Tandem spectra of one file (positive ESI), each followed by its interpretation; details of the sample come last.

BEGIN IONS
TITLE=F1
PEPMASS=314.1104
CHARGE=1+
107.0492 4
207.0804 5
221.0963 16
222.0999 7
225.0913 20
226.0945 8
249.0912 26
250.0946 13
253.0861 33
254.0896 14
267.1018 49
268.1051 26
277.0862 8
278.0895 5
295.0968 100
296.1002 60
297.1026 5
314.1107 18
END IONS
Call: Best ion formula, uncertain: C18H17O5+. What was isolated is the M+1 isotope of that ion. (p = 0.84). It comes off at 3.4 min.

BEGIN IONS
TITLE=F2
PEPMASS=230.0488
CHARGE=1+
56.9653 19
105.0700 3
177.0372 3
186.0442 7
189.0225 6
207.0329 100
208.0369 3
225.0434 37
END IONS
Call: Reads as siloxane background ion. (p = 0.95). It comes off at 3.6 min.

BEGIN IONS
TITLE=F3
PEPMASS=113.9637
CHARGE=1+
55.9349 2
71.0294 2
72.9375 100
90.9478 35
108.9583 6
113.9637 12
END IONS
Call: Likely iron adduct ion: FeC2H4NO+. (p = 0.97). It comes off at 3.6 min.

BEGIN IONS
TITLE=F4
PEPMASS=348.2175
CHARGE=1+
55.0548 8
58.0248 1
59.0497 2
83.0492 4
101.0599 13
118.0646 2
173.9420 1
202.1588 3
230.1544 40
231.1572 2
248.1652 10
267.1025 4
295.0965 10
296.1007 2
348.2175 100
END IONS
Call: Best ion formula, uncertain: C20H30NO4+. (p = 0.89). It comes off at 3.5 min.
Ranked candidates for C20H30NO4 [M]+: O=C(O)CCCCCCCC=Cc1cccc[n+]1CCCCC(=O)O (in silico): 13%; O=C(O)CCCCCCCC=Cc1ccc[n+](CCCCC(=O)O)c1 (in silico): 4%; other: 83%
Assigned peaks: 55.0548 C4H7+; 59.0497 C3H7O+; 83.0492 C5H7O+; 101.0599 C5H9O2+; 118.0646 C8H8N+; 202.1588 C14H20N+; 230.1544 C15H20NO+; 248.1652 C15H22NO2+; 348.2175 precursor

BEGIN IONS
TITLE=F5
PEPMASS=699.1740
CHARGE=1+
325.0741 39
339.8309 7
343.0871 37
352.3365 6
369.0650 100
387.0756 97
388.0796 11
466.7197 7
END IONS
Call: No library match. Tentative formulas, best first: C28H36NaO19+ (82% of fragment height). Top candidate: [M+Na]+ of C28H36O19. Assuming C28H36NaO19+: assigned ions: 387.0756 C10H20NaO14+, 369.0650 C10H18NaO13+, 343.0871 C11H19O12+, 325.0741 C9H18NaO11+. It comes off at 3.4 min.

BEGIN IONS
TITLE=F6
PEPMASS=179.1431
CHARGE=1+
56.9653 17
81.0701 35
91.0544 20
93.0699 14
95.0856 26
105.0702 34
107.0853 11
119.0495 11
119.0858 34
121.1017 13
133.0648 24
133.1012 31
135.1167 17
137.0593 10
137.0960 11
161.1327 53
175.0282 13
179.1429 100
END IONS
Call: Ion C12H19O+, likely [M+H]+ of C12H18O; structure open. (p = 0.80). It comes off at 3.3 min.
Assigned peaks: 81.0701 C6H9+ (loss of C6H10O); 91.0544 C7H7+ (loss of C5H12O); 93.0699 C7H9+ (loss of C5H10O); 95.0856 C7H11+ (loss of C5H8O); 105.0702 C8H9+ (loss of C4H10O); 107.0853 C8H11+ (loss of C4H8O); 119.0858 C9H11+ (loss of C3H8O); 121.1017 C9H13+ (loss of C3H6O); 133.1012 C10H13+ (loss of C2H6O); 135.1167 C10H15+ (loss of C2H4O); 137.0960 C9H13O+ (loss of C3H6); 161.1327 C12H17+ (loss of H2O); 179.1429 precursor

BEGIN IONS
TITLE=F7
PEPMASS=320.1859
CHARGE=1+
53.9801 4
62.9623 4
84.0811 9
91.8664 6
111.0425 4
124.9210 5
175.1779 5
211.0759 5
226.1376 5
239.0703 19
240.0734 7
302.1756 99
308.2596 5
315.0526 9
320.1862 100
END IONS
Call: Ion C18H26NO4+, likely [M+H]+ of C18H25NO4; structure open. (p = 0.70). It comes off at 3.4 min.
Assigned peaks: 84.0811 C5H10N+; 302.1756 C18H24NO3+ (loss of H2O); 320.1862 precursor

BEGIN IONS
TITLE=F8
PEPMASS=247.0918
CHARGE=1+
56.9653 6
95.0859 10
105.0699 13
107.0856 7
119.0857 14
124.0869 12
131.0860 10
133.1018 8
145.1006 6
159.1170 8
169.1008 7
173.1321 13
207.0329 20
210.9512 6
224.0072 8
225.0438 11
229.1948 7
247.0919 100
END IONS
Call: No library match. Formula: undetermined. By mass alone: 159.1170 C12H15+, 133.1018 C10H13+, 131.0860 C10H11+, 124.0869 C6H10N3+, 119.0857 C9H11+, 107.0856 C8H11+, 105.0699 C8H9+, 95.0859 C7H11+. It comes off at 3.6 min.

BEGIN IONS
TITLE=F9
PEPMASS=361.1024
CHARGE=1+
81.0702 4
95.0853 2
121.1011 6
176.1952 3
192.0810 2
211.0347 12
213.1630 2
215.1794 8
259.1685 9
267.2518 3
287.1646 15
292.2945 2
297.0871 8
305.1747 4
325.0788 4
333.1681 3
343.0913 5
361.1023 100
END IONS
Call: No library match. Formula: undetermined. Precursor loses H2O to 343.0913, CH2O2 + H2O to 297.0871. By mass alone: 121.1011 C9H13+, 95.0853 C7H11+, 81.0702 C6H9+. It comes off at 3.2 min.

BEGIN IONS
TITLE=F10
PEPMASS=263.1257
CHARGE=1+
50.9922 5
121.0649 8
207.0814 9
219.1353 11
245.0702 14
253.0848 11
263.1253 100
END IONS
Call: Best ion formula, uncertain: C13H20NaO4+. A better scan would help confirm this. It comes off at 3.2 min.

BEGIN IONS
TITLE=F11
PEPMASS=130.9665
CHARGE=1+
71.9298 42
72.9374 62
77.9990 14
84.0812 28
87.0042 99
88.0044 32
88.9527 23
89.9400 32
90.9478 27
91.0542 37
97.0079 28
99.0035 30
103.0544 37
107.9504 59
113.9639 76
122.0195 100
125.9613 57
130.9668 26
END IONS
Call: Likely iron adduct ion: FeC2H5NO2+. (p = 0.97). It comes off at 3.5 min.

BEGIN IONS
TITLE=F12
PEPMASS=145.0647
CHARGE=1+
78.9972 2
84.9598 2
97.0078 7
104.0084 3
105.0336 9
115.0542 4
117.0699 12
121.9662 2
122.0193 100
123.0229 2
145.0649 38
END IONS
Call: Composition C10H9O+; not identified further. May be an in-source fragment. Much of the strong signal is not assigned to this ion. It comes off at 3.2 min.

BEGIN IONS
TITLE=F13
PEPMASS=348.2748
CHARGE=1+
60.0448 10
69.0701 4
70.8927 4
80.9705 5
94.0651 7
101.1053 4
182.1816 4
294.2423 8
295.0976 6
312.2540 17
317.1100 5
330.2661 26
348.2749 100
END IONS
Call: Best ion formula, uncertain: C18H38NO5+. A better scan would help confirm this. It comes off at 3.2 min.

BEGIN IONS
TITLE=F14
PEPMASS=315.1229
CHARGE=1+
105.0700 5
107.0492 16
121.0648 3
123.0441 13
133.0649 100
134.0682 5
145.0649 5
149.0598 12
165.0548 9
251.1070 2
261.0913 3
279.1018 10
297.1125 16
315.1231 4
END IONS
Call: Tentatively 6-Hydroxyenterolactone, O=C1OCC(Cc2cccc(O)c2)C1Cc1cc(O)ccc1O or a related isomer (C18H18O5, [M+H]+). Class: Furanoid lignans. (p = 0.52). It comes off at 3.5 min.
Ranked candidates for C18H18O5 [M+H]+: 5-Hydroxyenterolactone, O=C1OCC(Cc2cccc(O)c2)C1Cc1cc(O)cc(O)c1: 26%; 4'-Hydroxyenterolactone, O=C1OCC(Cc2ccc(O)c(O)c2)C1Cc1cccc(O)c1: 10%; 4-Hydroxyenterolactone, O=C1OCC(Cc2cccc(O)c2)C1Cc1ccc(O)c(O)c1: 8%; 6'-Hydroxyenterolactone, O=C1OCC(Cc2cc(O)ccc2O)C1Cc1cccc(O)c1: 4%; 6-Hydroxyenterolactone, O=C1OCC(Cc2cccc(O)c2)C1Cc1cc(O)ccc1O: 4%; other: 48%
Assigned peaks: 105.0700 C8H9+; 107.0492 C7H7O+; 123.0441 C7H7O2+; 133.0649 C9H9O+; 145.0649 C10H9O+; 149.0598 C9H9O2+; 165.0548 C9H9O3+; 279.1018 C18H15O3+ (loss of 2 H2O); 297.1125 C18H17O4+ (loss of H2O); 315.1231 precursor

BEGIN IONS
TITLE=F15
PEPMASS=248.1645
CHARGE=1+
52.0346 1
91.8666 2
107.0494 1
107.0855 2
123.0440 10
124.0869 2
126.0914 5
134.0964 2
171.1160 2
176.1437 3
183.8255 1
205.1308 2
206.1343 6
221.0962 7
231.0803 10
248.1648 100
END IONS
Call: Composition C15H22NO2+; not identified further. A better scan would help confirm this. It comes off at 3.3 min.

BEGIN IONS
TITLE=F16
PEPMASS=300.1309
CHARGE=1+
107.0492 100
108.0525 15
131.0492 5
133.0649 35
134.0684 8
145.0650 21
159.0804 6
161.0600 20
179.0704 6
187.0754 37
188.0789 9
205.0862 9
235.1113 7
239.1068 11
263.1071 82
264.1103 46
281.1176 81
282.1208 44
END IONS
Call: Tentatively Enterolactone, O=C1OCC(Cc2cccc(O)c2)C1Cc1cccc(O)c1 (C18H18O4, [M+H]+). What was isolated is the M+1 isotope of that ion. (p = 0.52). It comes off at 3.2 min.

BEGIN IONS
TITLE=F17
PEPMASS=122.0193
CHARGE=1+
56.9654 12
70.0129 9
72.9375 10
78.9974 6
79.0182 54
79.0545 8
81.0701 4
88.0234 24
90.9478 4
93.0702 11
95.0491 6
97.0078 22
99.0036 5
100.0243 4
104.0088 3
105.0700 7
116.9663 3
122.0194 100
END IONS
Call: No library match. Formula: undetermined. It comes off at 3.5 min.

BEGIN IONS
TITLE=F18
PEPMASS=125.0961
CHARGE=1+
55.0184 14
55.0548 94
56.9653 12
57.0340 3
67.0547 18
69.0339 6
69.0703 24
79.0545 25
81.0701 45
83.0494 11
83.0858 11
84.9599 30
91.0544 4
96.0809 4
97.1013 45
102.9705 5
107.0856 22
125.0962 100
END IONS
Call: Ion C8H13O+, likely [M+H]+ of C8H12O; structure open. (p = 0.79). It comes off at 3.2 min.
Assigned peaks: 55.0184 C3H3O+ (loss of C5H10); 55.0548 C4H7+ (loss of C4H6O); 67.0547 C5H7+ (loss of C3H6O); 69.0339 C4H5O+ (loss of C4H8); 69.0703 C5H9+ (loss of C3H4O); 79.0545 C6H7+ (loss of C2H6O); 81.0701 C6H9+ (loss of C2H4O); 83.0494 C5H7O+ (loss of C3H6); 83.0858 C6H11+ (loss of C2H2O); 97.1013 C7H13+ (loss of CO); 107.0856 C8H11+ (loss of H2O); 125.0962 precursor

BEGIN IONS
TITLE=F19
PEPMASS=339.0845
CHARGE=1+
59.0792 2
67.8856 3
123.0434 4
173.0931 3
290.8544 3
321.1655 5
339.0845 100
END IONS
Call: Best ion formula, uncertain: C17H16NaO6+. A better scan would help confirm this. It comes off at 3.2 min.

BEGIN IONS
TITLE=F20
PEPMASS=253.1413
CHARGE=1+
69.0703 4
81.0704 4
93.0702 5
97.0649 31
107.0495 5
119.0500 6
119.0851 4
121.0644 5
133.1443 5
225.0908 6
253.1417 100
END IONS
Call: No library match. Formula: undetermined. By mass alone: 97.0649 C6H9O+, 81.0704 C6H9+, 69.0703 C5H9+. It comes off at 3.3 min.

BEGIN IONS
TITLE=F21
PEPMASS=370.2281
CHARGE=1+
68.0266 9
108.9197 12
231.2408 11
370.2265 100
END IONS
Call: Best ion formula, uncertain: C18H34NaO6+. What was isolated is the M+1 isotope of that ion. It comes off at 3.5 min.

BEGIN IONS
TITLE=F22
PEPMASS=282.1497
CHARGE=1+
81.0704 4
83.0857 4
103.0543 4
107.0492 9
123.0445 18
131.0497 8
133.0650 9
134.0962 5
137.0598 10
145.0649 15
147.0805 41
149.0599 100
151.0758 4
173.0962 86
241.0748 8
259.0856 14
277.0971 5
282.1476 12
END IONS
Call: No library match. Tentative formulas, best first: C18H20NO2+ (85% of fragment height). By mass alone: 137.0598 C8H9O2+, 134.0962 C9H12N+, 123.0445 C7H7O2+, 107.0492 C7H7O+. It comes off at 3.5 min.

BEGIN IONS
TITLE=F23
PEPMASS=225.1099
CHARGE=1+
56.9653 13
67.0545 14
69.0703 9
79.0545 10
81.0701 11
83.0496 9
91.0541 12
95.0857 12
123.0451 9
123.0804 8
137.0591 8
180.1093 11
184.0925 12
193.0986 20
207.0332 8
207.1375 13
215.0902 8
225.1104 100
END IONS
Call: Best ion formula, uncertain: C10H18NaO4+. A better scan would help confirm this. It comes off at 3.6 min.

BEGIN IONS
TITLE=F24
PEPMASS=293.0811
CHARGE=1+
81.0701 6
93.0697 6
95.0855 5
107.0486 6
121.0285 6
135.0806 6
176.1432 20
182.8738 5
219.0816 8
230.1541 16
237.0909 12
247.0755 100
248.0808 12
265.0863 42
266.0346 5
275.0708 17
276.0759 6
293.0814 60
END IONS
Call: Ion C18H13O4+, likely [M+H]+ of C18H12O4; structure open. (p = 0.85). It comes off at 3.2 min.
Ranked candidates for C18H12O4 [M+H]+: Polyporic acid, O=C1C(O)=C(c2ccccc2)C(=O)C(O)=C1c1ccccc1: 45%; Tanshinol A, Cc1coc2c1C(=O)C(=O)c1c-2ccc2c(CO)cccc12: 16%; 2,3-dihydroxy-2,3-dihydrochrysene-1,4-dione, O=C1c2ccc3c(ccc4ccccc43)c2C(=O)C(O)C1O: 5%; other: 34%
Assigned peaks: 107.0486 C7H7O+; 121.0285 C7H5O2+; 219.0816 C16H11O+ (loss of C2H2O3); 237.0909 C16H13O2+ (loss of C2O2); 247.0755 C17H11O2+ (loss of CH2O2); 265.0863 C17H13O3+ (loss of CO); 275.0708 C18H11O3+ (loss of H2O); 293.0814 precursor

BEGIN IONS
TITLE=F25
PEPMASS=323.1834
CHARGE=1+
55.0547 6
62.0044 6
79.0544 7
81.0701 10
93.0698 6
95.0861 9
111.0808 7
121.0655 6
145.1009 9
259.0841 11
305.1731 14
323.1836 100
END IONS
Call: Best ion formula, uncertain: C16H28NaO5+. A better scan would help confirm this. (p = 0.58). It comes off at 3.6 min.
Assigned peaks: 55.0547 C4H7+; 79.0544 C6H7+; 81.0701 C6H9+; 93.0698 C7H9+; 95.0861 C7H11+; 111.0808 C7H11O+; 121.0655 C8H9O+; 145.1009 C11H13+; 305.1731 C16H26NaO4+ (loss of H2O); 323.1836 precursor

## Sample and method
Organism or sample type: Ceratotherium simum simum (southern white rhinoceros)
MS platform: Q Exactive
Study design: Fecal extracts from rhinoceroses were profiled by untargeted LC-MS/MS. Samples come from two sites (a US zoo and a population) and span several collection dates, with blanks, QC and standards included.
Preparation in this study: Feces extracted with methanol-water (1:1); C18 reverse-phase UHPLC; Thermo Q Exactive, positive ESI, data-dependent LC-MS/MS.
Sample: extract: methanol-water (1:1); health: healthy; sex: female; latitude and longitude as deposited: 32.88 N, 117.23 W; material: feces; setting: zoo; method: C18 reverse phase, positive ESI, Q Exactive
Title: SD Zoo - Rhino fecal samples 2019
MassIVE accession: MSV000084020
